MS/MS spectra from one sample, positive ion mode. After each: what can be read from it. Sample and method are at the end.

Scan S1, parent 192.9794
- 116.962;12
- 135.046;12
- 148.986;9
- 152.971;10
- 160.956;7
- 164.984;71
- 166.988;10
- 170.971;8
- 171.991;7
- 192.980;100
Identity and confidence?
Precursor loses CO to 164.984. Best ion formula, uncertain: C5H5O6S+. This scan alone may not settle the call. Eluted at 14.9 min.

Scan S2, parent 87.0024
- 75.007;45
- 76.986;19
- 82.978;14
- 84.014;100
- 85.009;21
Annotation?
Likely inorganic or metal-containing ion. This scan alone may not settle the call. Eluted at 14.9 min.

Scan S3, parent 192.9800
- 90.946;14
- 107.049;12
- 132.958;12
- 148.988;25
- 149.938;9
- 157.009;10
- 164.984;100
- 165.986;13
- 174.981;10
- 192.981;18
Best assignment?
Precursor loses CO to 164.984, C2H4O2 to 132.958. Best ion formula, uncertain: C5H5O6S+. This scan alone may not settle the call. Eluted at 14.9 min.

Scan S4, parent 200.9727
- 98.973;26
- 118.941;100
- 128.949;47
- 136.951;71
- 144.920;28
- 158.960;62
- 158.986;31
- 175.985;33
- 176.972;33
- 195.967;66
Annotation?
Likely inorganic or metal-containing ion. Eluted at 15.0 min.

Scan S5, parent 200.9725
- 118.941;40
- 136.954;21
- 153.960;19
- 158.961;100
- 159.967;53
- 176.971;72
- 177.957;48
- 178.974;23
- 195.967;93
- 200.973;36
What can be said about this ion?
Likely inorganic or metal-containing ion. Eluted at 14.9 min.

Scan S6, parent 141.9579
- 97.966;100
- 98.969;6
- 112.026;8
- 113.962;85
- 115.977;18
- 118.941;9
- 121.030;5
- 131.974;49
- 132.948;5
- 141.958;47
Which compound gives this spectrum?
Likely inorganic or metal-containing ion. Eluted at 14.9 min.

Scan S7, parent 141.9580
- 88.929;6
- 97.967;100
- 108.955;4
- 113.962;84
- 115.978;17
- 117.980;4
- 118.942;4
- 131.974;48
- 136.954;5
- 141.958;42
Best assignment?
Likely inorganic or metal-containing ion. Eluted at 14.9 min.

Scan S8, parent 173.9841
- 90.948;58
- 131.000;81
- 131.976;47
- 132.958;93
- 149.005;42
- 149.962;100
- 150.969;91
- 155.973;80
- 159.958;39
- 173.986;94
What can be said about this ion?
Likely inorganic or metal-containing ion. This scan alone may not settle the call. Eluted at 15.0 min.

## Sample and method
Organism or sample type: Mus musculus
Mass spectrometer: maXis
Study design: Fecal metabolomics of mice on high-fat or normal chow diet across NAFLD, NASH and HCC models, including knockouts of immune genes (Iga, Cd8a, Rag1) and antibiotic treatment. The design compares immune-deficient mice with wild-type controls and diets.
Time: 6 months
Strain: C57Bl/6
Extract: ethanol-water (9:1)
Genotype: Cd8a knockout
Antibiotics: none
Method: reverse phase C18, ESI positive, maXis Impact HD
Health: NASH, obesity, CD8KO
Material: feces
Treatment: high-fat diet
Dataset: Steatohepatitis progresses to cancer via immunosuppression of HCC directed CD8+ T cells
